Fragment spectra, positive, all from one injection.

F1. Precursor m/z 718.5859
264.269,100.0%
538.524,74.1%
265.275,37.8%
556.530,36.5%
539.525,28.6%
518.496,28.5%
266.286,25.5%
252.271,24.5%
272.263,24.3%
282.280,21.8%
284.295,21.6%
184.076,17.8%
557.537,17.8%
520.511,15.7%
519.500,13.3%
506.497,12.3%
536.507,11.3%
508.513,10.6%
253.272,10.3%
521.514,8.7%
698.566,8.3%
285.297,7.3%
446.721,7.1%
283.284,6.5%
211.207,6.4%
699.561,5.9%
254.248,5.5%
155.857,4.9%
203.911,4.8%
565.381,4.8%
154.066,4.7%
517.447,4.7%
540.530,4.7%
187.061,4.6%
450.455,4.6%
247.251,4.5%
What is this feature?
Likely formula C40H79NO9 ([M+H]+, ion C40H80NO9+). This scan alone may not settle the call. Confidence 0.90. Retention 12.8 min.
Assigned peaks: m/z 556.530 C34H70NO4+ | m/z 520.511 C34H66NO2+ | m/z 517.447 C30H61O6+ | m/z 284.295 C18H38NO+ | m/z 282.280 C18H36NO+ | m/z 266.286 C18H36N+ | m/z 264.269 C18H34N+ | m/z 254.248 C16H32NO+ | m/z 211.207 C14H27O+ | m/z 184.076 C12H10NO+ | m/z 154.066 C11H8N+

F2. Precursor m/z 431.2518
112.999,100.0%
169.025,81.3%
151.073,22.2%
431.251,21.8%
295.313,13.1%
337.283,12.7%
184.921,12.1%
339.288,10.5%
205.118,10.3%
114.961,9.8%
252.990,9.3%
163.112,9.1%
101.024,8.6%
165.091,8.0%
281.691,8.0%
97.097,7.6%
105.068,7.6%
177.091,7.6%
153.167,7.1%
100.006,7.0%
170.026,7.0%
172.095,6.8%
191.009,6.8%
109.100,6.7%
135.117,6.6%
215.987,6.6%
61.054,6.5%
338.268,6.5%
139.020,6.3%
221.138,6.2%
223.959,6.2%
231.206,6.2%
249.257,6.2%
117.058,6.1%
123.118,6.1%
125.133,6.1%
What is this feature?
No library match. Ranked ion formulas (unconfirmed): C20H41NaO6P+ (score 0.09, explains 66%). Small ions: 163.112 C11H15O+, 135.117 C10H15+, 125.133 C9H17+. Retention 10.6 min.

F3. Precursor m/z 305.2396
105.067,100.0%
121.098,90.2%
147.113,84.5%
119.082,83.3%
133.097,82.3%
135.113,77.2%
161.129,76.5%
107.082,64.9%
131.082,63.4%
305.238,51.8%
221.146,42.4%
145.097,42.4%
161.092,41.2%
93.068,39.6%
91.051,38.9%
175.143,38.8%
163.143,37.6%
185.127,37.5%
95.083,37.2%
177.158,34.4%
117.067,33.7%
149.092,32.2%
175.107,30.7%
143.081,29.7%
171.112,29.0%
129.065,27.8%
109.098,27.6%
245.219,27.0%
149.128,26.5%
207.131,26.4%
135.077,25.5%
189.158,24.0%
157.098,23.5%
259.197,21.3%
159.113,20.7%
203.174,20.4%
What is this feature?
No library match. Formula: undetermined. Mass differences fit C2H6O to 259.197, C2H4O2 to 245.219. Retention 10.9 min.

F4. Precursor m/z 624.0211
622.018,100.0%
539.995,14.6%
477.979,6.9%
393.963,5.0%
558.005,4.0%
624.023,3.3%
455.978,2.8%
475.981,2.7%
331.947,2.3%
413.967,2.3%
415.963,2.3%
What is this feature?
Likely inorganic or metal-containing ion. Confidence 0.80. Retention 13.3 min.

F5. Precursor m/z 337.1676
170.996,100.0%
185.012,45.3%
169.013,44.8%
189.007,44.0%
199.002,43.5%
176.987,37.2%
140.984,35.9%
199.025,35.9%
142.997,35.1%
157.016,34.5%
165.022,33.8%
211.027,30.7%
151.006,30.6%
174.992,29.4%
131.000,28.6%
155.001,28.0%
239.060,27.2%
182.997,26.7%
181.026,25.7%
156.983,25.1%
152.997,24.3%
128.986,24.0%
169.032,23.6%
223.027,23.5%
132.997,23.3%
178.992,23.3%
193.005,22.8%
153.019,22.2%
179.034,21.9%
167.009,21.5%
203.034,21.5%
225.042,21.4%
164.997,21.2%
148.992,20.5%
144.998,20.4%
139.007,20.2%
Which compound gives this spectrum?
Likely metal adduct ion. Confidence 0.62. Retention 11.0 min.

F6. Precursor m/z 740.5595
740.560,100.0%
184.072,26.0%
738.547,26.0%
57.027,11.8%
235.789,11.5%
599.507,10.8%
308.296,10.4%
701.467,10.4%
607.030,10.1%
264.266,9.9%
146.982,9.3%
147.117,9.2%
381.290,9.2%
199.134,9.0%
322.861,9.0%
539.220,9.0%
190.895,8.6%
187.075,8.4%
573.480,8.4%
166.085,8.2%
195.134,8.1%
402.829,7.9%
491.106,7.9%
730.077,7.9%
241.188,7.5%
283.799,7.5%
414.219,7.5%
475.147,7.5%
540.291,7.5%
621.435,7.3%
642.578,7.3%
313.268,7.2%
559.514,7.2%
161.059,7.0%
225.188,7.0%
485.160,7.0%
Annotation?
Tentatively the lipid PC O-34:4 (C42H78NO7P, [M+H]+). Retention 13.0 min.

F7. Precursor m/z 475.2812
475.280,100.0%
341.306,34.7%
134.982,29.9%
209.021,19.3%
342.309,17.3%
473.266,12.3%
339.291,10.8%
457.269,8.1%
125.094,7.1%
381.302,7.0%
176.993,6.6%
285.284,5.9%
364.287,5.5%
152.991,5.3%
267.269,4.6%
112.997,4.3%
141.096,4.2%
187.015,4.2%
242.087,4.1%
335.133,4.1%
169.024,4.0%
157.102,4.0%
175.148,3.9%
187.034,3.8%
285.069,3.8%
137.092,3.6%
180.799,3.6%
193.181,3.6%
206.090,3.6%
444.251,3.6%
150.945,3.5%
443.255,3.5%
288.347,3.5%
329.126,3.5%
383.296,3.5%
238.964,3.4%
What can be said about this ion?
[M+Na]+ of C22H45O7P; a weak lead is CCCCCCCCCCCCCCCCCC(=O)OCC(O)COP(=O)(O)OC or something close to it. This scan alone may not settle the call. Confidence 0.60. Retention 10.8 min.
Assigned peaks: m/z 475.280 C22H45NaO7P+ precursor | m/z 457.269 C22H43NaO6P+ loss of H2O | m/z 443.255 C21H41NaO6P+ loss of CH4O | m/z 341.306 C21H41O3+ | m/z 339.291 C21H39O3+ | m/z 267.269 C18H35O+ | m/z 175.148 C13H19+ | m/z 152.991 CH7NaO5P+ | m/z 134.982 CH5NaO4P+ | m/z 125.094 C6H14NaO+
Possible structures for C22H45O7P [M+Na]+ (probability): 60% CCCCCCCCCCCCCCCCCC(=O)OCC(O)COP(=O)(O)OC | 3% CCCCCCCCCCCCCCCCCC(=O)OC(CO)COP(=O)(O)OC (in silico) | 37% not listed

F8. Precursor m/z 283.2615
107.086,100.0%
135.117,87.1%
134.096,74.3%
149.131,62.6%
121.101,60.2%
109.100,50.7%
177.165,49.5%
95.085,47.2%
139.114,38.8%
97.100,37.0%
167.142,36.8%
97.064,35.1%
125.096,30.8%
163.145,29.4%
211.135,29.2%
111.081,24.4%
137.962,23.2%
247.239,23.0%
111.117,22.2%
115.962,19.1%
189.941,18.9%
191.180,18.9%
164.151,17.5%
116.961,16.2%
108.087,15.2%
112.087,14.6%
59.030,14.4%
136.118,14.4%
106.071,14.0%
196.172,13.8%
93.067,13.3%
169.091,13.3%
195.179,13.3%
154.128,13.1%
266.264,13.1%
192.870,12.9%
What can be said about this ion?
Ion formula C18H35O2+; adduct and structure open. This scan alone may not settle the call. Confidence 0.93. Retention 11.5 min.
Assigned peaks: m/z 167.142 C11H19O+ | m/z 149.131 C11H17+ | m/z 135.117 C10H15+ | m/z 125.096 C8H13O+ | m/z 121.101 C9H13+ | m/z 111.117 C8H15+ | m/z 111.081 C7H11O+ | m/z 109.100 C8H13+ | m/z 107.086 C8H11+ | m/z 97.100 C7H13+ | m/z 97.064 C6H9O+ | m/z 95.085 C7H11+

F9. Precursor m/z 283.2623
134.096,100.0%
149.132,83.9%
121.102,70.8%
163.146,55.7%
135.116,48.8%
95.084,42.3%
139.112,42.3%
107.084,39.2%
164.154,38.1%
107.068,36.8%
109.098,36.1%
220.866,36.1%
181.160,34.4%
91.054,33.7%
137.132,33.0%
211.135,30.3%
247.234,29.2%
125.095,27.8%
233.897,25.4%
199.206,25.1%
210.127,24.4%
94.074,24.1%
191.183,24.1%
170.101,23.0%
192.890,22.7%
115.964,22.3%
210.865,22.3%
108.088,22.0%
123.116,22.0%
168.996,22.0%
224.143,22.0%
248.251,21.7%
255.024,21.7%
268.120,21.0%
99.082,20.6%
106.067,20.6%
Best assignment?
Ion formula C18H35O2+; adduct and structure open. Much of the strong signal is not assigned to this ion. Retention 11.5 min.

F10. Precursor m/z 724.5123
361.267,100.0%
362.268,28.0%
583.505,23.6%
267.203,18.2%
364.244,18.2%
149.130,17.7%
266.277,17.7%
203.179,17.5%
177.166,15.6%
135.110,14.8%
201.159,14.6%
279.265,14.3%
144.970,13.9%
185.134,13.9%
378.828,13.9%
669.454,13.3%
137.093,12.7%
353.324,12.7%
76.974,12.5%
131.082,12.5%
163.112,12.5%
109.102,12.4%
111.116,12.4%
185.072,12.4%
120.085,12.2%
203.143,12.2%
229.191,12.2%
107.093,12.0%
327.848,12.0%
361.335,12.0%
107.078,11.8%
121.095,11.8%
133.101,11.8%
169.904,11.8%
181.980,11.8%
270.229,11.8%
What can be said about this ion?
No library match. Formula: undetermined. Small ions: 163.112 C11H15O+, 133.101 C10H13+, 121.095 C4H13N2O2+, 111.116 C8H15+, 109.102 C8H13+. Retention 13.3 min.

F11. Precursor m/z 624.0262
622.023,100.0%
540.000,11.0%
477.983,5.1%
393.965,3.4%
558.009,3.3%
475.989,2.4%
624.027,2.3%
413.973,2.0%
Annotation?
Likely inorganic or metal-containing ion. Confidence 0.80. Retention 10.6 min.

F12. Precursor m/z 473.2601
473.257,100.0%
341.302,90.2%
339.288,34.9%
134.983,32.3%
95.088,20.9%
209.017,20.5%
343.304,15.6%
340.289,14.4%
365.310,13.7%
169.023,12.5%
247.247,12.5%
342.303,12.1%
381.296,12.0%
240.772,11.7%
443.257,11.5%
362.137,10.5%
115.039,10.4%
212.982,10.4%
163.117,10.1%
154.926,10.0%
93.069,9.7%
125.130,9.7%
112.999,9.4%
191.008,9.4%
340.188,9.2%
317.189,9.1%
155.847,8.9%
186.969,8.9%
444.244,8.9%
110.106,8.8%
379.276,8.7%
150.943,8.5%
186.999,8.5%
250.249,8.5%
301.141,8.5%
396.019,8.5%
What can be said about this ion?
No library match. Formula: undetermined. Small ions: 115.039 C5H7O3+. Retention 10.5 min.

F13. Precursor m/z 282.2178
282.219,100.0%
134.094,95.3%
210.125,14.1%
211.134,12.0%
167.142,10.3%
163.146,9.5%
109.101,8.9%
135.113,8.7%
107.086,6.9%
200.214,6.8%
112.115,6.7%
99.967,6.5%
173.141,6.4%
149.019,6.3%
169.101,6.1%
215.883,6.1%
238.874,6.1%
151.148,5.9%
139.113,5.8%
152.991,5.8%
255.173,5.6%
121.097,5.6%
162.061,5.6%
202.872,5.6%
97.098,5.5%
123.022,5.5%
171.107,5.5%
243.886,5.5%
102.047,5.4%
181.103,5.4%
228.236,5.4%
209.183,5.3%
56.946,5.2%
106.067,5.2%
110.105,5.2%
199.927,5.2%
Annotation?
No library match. Ranked ion formulas (unconfirmed): C13H33NO3P+ (score 0.23, explains 58%). Small ions: 151.148 C11H19+, 139.113 C9H15O+, 109.101 C8H13+, 107.086 C8H11+. Retention 11.5 min.

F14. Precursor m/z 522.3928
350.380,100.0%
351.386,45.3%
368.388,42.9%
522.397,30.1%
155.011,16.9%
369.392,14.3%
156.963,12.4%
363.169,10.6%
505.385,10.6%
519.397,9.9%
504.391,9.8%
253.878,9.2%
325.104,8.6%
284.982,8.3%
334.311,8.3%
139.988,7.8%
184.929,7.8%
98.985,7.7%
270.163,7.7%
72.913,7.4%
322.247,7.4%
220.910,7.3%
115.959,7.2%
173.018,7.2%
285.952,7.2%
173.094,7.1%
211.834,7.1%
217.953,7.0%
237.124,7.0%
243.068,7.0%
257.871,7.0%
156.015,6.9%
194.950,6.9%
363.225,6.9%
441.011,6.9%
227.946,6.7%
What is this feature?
Best ion formula, uncertain: C27H57NO6P+. Confidence 0.70. Retention 11.2 min.
Assigned peaks: m/z 368.388 C24H50NO+ | m/z 350.380 C24H48N+ | m/z 237.124 C10H22O4P+ | m/z 155.011 C3H8O5P+

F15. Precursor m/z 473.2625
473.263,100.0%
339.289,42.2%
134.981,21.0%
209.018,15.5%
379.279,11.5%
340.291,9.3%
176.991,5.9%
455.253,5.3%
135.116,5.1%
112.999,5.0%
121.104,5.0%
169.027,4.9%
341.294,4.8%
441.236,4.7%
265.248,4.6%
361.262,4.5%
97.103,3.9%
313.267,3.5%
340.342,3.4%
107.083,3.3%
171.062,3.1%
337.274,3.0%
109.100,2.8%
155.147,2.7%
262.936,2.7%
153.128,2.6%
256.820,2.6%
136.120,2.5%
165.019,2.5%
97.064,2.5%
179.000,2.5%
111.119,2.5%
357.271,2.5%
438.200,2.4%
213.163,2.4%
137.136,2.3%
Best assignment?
[M+Na]+ of C22H43O7P; a weak lead is CCCCCCCCC=CCCCCCCCC(=O)OCC(O)COP(=O)(O)OC or something close to it. Confidence 0.50. Retention 10.0 min.
Assigned peaks: m/z 473.263 C22H43NaO7P+ precursor | m/z 455.253 C22H41NaO6P+ loss of H2O | m/z 441.236 C21H39NaO6P+ loss of CH4O | m/z 379.279 C21H40NaO4+ loss of CH3O3P | m/z 337.274 C21H37O3+ | m/z 265.248 C16H34NaO+ | m/z 209.018 C4H11NaO6P+ | m/z 176.991 C3H7NaO5P+ | m/z 171.062 C6H12NaO4+ | m/z 153.128 C10H17O+ | m/z 135.116 C10H15+ | m/z 134.981 CH5NaO4P+ | m/z 109.100 C8H13+ | m/z 97.064 C6H9O+
Possible structures for C22H43O7P [M+Na]+ (probability): 40% CCCCCCCCC=CCCCCCCCC(=O)OCC(O)COP(=O)(O)OC | 29% (2-methoxy-3-phosphonooxypropyl) (Z)-octadec-9-enoate, CCCCCCCCC=CCCCCCCCC(=O)OCC(COP(=O)(O)O)OC | 3% CCCCCCCCC=CCCCCCCCC(=O)OC(CO)COP(=O)(O)OC | 28% not listed

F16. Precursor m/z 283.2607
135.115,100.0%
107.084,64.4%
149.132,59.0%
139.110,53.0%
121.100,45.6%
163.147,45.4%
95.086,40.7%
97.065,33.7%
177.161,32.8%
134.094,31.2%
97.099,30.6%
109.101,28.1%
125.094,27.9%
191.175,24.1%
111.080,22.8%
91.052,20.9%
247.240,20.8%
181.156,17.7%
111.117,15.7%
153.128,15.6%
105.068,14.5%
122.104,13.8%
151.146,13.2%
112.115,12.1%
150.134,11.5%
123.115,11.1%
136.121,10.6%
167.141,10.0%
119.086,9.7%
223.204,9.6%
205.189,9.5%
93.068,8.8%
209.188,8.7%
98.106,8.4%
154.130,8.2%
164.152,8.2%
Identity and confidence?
Ion formula C18H35O2+; adduct and structure open. This scan alone may not settle the call. Confidence 0.92. Retention 11.6 min.
Assigned peaks: m/z 247.240 C18H31+ loss of 2 H2O | m/z 223.204 C15H27O+ loss of C3H8O | m/z 209.188 C14H25O+ loss of C4H10O | m/z 167.141 C11H19O+ | m/z 153.128 C10H17O+ | m/z 149.132 C11H17+ | m/z 139.110 C9H15O+ | m/z 135.115 C10H15+ | m/z 121.100 C9H13+ | m/z 119.086 C9H11+ | m/z 111.117 C8H15+ | m/z 111.080 C7H11O+ | m/z 109.101 C8H13+ | m/z 107.084 C8H11+ | m/z 105.068 C8H9+ | m/z 97.065 C6H9O+ | m/z 95.086 C7H11+

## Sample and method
Species: Homo sapiens
Mass spectrometer: maXis
Preparation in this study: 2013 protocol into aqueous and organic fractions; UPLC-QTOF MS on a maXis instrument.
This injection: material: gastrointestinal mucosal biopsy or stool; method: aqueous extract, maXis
Dataset: Human dataset
